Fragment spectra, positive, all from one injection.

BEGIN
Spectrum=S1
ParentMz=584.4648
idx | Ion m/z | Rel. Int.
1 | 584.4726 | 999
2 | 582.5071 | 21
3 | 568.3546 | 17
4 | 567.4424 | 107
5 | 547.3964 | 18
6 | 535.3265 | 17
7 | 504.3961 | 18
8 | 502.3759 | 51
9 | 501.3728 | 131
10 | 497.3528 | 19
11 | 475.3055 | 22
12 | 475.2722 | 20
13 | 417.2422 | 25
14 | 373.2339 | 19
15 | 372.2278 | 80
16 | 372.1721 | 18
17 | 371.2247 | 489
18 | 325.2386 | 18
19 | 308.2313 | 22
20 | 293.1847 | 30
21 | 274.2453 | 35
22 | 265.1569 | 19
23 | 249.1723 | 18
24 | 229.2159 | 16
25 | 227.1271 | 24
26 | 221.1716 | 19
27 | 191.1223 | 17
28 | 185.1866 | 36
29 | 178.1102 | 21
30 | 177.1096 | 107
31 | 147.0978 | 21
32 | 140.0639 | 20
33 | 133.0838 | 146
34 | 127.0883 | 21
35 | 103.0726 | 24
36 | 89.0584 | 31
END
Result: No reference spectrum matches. No confident formula. Losses from the precursor: NH3 to 567.4424. Low-mass fragments fit 89.0584 C4H9O2+. Observed at 7.2 min.

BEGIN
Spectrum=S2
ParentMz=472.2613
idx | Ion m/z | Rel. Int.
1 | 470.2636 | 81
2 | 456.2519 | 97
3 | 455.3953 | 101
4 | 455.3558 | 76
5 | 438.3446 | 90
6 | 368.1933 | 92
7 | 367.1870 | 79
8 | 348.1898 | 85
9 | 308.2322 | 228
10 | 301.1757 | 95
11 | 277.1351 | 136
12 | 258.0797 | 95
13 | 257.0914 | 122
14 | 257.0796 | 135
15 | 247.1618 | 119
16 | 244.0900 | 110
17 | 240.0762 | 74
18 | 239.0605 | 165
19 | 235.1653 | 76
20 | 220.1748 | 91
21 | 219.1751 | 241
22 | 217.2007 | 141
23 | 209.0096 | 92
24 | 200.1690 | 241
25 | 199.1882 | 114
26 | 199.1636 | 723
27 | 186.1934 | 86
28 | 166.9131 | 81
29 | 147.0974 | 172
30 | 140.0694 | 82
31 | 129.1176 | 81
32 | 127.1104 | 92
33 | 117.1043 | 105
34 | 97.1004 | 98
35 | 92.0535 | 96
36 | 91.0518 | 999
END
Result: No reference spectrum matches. No confident formula. Low-mass fragments fit 97.1004 C7H13+. Observed at 7.3 min.

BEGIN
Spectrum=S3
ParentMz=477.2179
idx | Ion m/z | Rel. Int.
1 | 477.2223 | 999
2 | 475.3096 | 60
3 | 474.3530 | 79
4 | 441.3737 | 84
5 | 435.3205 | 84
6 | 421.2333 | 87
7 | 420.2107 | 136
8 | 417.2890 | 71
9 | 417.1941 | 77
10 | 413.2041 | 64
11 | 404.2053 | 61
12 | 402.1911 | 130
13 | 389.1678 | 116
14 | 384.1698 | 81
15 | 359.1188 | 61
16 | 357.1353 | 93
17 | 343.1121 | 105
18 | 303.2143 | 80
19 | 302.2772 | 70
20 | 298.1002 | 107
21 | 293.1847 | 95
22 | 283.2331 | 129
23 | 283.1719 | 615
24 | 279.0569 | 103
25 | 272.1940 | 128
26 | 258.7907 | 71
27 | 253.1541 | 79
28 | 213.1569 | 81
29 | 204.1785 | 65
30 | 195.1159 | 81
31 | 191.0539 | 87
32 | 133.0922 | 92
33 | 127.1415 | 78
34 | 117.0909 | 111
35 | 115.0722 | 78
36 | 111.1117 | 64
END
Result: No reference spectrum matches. No confident formula. Losses from the precursor: C2H4O2 to 417.1941, CH2O2 + H2O to 413.2041. Observed at 7.3 min.

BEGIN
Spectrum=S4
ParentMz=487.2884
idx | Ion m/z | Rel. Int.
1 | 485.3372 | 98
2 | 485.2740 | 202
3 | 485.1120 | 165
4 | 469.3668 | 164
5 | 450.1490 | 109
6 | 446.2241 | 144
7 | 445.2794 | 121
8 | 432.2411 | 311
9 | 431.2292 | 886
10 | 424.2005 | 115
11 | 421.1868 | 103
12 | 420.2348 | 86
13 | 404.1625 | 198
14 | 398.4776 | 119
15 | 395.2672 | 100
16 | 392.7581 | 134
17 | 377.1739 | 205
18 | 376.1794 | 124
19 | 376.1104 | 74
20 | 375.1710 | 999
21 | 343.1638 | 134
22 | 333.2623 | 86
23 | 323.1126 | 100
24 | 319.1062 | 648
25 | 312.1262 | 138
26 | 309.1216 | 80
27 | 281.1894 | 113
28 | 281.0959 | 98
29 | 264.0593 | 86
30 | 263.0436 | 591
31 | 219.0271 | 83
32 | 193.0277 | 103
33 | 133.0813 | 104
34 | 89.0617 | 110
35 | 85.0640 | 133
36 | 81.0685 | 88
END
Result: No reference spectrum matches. No confident formula. Losses from the precursor: C2H2O to 445.2794, C4H8 to 431.2292. Observed at 7.3 min.

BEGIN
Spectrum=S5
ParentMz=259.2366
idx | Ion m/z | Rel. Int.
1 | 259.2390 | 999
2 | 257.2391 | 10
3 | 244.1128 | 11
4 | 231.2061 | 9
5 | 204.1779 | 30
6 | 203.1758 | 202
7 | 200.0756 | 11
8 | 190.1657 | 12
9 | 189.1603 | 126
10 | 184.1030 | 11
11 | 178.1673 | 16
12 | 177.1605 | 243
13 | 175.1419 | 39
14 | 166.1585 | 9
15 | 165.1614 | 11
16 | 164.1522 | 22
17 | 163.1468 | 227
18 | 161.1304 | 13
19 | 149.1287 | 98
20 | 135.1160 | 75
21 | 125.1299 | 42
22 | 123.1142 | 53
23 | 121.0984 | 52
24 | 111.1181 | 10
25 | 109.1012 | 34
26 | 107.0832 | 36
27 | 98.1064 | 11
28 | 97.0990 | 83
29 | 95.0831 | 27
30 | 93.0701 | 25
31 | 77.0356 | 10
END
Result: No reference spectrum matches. Formula candidates: C14H31N2O2+ (70% of fragment height). Losses from the precursor: C4H8 to 203.1758. Observed at 7.4 min.

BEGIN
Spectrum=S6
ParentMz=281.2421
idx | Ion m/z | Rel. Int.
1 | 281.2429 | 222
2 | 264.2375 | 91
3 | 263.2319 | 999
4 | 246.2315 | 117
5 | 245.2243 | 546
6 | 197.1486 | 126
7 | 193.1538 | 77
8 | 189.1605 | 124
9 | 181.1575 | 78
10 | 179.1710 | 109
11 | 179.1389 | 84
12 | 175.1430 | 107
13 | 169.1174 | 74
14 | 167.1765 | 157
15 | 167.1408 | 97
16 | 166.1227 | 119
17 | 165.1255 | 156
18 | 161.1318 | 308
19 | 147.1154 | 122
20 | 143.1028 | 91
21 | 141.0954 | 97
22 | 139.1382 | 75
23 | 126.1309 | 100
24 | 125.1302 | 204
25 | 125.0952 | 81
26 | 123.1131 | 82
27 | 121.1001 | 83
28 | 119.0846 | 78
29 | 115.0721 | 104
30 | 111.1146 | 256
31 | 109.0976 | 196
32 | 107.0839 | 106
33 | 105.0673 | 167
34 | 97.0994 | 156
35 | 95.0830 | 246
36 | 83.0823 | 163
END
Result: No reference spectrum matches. No confident formula. Losses from the precursor: H2O to 263.2319. Observed at 7.4 min.

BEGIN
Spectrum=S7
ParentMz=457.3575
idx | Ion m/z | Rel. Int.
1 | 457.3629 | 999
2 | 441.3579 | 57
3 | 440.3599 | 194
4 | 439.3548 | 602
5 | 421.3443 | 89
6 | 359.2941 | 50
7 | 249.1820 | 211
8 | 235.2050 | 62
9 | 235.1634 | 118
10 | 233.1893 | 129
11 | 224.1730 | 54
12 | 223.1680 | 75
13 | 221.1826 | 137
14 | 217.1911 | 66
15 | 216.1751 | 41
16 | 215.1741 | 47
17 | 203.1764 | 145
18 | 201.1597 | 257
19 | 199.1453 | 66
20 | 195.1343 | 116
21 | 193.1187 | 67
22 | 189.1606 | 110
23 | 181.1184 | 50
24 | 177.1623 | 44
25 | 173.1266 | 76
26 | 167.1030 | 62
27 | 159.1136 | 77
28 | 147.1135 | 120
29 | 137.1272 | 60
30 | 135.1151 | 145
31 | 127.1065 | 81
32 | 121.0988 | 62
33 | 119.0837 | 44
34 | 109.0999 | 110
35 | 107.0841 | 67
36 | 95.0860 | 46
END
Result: Ion formula probably C30H47O3+. The selected precursor is its M+2 isotope peak. Observed at 7.4 min.

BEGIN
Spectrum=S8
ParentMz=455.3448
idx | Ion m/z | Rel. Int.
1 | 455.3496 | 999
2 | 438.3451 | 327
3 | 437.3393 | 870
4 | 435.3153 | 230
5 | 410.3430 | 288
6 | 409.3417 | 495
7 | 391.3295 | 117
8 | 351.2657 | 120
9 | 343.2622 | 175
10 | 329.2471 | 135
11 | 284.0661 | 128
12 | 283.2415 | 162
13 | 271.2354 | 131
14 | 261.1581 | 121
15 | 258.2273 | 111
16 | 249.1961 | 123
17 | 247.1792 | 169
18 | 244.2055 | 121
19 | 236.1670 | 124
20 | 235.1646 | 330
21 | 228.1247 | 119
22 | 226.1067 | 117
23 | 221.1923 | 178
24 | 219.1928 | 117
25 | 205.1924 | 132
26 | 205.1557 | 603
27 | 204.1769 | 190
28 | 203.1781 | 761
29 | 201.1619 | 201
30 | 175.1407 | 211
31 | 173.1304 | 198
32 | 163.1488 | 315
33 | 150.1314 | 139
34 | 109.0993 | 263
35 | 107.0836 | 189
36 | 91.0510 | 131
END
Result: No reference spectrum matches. Formula candidates: C25H47N2O5+ (80% of fragment height). Losses from the precursor: CH2O2 to 409.3417, CH2O2 + H2O to 391.3295. Low-mass fragments fit 163.1488 C12H19+. Observed at 7.5 min.

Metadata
Species: Homo sapiens
Instrument: maXis
Preparation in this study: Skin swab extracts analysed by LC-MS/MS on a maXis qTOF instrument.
Material: skin swab extract
Project: skin swabs
